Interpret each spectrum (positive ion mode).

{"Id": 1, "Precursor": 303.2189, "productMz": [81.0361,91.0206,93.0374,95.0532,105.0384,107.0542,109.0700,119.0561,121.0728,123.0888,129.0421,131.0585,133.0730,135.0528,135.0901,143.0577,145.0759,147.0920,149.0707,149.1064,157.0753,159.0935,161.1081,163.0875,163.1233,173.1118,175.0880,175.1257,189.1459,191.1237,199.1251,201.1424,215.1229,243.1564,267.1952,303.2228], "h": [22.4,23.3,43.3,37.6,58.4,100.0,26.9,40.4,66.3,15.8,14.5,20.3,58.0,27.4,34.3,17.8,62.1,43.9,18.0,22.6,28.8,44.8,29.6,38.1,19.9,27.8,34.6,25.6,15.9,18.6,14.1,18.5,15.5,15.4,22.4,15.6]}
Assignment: Fragments with one fitting formula: 163.1233 C10H15N2+, 145.0759 C9H9N2+. Elutes at 1.4 min.

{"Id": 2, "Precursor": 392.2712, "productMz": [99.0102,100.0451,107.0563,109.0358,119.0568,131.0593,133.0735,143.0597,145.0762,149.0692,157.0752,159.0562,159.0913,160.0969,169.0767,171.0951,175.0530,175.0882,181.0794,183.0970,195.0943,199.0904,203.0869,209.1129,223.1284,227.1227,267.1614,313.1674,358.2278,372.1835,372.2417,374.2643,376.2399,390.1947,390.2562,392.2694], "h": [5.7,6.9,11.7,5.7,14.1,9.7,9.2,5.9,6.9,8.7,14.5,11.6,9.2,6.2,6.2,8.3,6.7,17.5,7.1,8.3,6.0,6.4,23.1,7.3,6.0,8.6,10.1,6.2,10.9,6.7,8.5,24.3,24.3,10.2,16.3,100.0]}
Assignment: Fragments with one fitting formula: 160.0969 C7H14NO3+, 145.0762 C9H9N2+. Elutes at 0.3 min.

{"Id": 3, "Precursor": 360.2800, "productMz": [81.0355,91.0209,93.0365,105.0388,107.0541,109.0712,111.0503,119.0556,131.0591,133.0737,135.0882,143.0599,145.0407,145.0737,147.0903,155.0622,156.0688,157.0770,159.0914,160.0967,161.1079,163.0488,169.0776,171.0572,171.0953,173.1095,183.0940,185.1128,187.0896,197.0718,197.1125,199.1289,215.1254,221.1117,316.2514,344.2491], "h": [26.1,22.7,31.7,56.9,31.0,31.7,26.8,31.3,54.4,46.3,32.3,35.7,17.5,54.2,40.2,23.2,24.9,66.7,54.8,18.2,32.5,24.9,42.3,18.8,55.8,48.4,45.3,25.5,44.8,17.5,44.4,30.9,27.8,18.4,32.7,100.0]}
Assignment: Fragments with one fitting formula: 143.0599 C9H7N2+. Elutes at 0.6 min.

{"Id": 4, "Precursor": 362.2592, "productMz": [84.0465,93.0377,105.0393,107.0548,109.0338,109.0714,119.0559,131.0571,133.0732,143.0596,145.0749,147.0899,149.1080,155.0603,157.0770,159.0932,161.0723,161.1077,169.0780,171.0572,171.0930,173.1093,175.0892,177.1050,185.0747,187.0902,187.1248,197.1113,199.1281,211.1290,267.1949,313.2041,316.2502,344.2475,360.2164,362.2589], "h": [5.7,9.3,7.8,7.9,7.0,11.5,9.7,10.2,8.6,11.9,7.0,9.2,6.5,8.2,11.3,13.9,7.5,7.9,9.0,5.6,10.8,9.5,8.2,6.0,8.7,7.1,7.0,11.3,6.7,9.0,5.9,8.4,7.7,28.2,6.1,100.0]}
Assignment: Precursor loses H2O to 344.2475. Fragments with one fitting formula: 161.1077 C10H13N2+. Elutes at 0.6 min.

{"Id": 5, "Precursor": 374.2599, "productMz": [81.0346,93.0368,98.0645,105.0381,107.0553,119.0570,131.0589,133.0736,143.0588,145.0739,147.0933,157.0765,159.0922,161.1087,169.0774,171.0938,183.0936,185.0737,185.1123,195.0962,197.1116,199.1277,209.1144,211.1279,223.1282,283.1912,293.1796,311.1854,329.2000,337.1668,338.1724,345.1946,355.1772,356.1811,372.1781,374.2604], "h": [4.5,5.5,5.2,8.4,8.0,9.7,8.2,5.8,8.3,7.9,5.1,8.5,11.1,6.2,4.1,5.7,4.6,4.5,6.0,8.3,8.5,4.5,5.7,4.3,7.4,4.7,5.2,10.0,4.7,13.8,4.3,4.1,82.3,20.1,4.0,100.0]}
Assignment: Fragments with one fitting formula: 157.0765 C10H9N2+. Elutes at 0.6 min.

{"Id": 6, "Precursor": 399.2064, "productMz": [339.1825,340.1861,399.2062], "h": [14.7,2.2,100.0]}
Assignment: Best ion formula, uncertain: C26H27N2O2+. This scan alone may not settle the call. Elutes at 1.5 min.

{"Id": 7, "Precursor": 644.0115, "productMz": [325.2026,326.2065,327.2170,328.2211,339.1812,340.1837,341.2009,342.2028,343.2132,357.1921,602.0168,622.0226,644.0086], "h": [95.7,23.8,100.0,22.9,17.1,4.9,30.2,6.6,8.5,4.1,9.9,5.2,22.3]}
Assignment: Reads as inorganic or metal-containing ion. This scan alone may not settle the call. Elutes at 0.0 min.

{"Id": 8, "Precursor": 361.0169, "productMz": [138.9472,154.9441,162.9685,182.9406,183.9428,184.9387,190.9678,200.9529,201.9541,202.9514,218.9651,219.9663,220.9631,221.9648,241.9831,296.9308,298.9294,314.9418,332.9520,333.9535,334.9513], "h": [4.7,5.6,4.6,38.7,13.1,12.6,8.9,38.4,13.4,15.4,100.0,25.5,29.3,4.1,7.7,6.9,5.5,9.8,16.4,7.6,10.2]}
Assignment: Reads as inorganic or metal-containing ion. Elutes at 0.2 min.

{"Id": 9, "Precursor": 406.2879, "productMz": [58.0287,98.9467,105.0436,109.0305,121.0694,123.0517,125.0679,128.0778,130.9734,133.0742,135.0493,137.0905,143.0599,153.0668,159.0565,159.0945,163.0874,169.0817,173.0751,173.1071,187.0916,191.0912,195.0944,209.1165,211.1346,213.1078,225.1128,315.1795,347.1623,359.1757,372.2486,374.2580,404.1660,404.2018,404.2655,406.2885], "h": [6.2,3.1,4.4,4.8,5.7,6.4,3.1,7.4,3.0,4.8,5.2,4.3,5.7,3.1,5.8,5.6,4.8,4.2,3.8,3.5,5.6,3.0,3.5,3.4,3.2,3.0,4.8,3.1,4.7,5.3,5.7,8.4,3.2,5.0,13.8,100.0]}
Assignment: Fragments with one fitting formula: 173.1071 C11H13N2+, 143.0599 C9H7N2+, 58.0287 C2H4NO+. Elutes at 0.5 min.

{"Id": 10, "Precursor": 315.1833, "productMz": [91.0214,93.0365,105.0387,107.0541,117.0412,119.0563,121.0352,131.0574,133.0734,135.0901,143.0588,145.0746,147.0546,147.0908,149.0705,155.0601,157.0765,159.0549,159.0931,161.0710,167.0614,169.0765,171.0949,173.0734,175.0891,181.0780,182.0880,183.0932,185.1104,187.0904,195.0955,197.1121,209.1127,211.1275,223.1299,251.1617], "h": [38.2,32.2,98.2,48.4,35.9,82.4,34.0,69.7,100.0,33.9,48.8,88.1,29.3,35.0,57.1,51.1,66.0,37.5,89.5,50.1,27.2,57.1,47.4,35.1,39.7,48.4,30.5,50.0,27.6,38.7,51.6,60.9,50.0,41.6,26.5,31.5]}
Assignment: Fragments with one fitting formula: 169.0765 C11H9N2+, 157.0765 C10H9N2+. Elutes at 1.4 min.

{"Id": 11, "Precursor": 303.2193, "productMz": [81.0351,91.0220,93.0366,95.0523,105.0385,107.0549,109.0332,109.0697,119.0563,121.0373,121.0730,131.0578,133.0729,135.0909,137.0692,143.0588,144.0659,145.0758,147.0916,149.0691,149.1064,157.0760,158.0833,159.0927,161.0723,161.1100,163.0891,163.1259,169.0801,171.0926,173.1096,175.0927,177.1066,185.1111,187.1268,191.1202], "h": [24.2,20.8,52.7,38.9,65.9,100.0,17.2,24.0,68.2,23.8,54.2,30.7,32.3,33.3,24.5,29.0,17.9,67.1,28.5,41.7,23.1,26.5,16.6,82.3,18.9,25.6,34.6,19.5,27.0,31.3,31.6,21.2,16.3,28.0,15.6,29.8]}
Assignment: Fragments with one fitting formula: 157.0760 C10H9N2+, 145.0758 C9H9N2+. Elutes at 0.1 min.

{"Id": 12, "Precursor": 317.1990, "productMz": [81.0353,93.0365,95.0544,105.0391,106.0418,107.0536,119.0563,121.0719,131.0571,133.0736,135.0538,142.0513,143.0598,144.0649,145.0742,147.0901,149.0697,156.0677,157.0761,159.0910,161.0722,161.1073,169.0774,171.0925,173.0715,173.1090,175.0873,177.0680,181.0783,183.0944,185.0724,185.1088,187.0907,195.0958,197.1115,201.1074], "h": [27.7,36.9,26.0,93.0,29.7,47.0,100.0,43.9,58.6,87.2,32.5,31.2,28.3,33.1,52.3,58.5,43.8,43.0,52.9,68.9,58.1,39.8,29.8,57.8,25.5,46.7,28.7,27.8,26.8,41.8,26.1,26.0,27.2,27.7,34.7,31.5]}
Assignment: Fragments with one fitting formula: 161.1073 C10H13N2+, 157.0761 C10H9N2+, 143.0598 C9H7N2+. Elutes at 1.1 min.

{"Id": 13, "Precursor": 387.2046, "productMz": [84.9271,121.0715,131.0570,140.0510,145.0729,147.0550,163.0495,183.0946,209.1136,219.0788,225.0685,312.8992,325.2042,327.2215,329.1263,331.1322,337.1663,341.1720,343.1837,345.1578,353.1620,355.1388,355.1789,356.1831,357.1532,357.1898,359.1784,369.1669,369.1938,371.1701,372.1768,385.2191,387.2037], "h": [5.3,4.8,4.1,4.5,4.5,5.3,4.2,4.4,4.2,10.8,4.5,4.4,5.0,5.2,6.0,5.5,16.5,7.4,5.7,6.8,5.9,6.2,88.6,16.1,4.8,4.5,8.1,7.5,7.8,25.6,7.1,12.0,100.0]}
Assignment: Formula candidates: C18H32N2O5P+ (score 0.10, explains 45%). Elutes at 1.1 min.

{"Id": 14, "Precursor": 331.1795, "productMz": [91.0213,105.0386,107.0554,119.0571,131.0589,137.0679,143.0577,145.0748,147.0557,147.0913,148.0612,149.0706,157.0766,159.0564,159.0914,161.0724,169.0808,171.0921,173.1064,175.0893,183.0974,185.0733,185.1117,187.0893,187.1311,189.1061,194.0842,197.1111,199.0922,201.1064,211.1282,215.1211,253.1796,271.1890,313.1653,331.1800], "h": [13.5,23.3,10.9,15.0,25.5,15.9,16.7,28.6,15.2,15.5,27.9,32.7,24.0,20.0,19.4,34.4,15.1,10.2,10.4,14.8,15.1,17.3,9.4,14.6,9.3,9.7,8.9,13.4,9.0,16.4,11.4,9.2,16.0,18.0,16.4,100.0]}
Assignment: Fragments with one fitting formula: 171.0921 C11H11N2+, 157.0766 C10H9N2+. Elutes at 1.4 min.

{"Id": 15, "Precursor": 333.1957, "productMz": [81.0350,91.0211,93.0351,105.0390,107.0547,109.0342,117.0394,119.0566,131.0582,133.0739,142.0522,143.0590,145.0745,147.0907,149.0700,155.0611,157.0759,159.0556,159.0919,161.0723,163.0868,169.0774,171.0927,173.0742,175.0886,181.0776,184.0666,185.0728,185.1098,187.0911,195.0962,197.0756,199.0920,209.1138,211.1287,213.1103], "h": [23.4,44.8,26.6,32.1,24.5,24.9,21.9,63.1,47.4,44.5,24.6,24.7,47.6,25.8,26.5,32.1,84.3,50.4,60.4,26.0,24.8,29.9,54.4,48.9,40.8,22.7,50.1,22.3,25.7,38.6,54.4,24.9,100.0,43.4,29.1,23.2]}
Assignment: Fragments with one fitting formula: 157.0759 C10H9N2+. Elutes at 1.3 min.

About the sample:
Species: Sarcophyton glaucum
Mass spectrometer: maXis
Latitude and longitude as deposited: 7.27 N, 134.53 E
Extract: dichloromethane-methanol (1:1)
Material: soft coral tissue, dried
Method: C18 reverse phase, ESI positive, maXis
Genotype: clade F
Data set: Sarcophyton coral samples from Palau
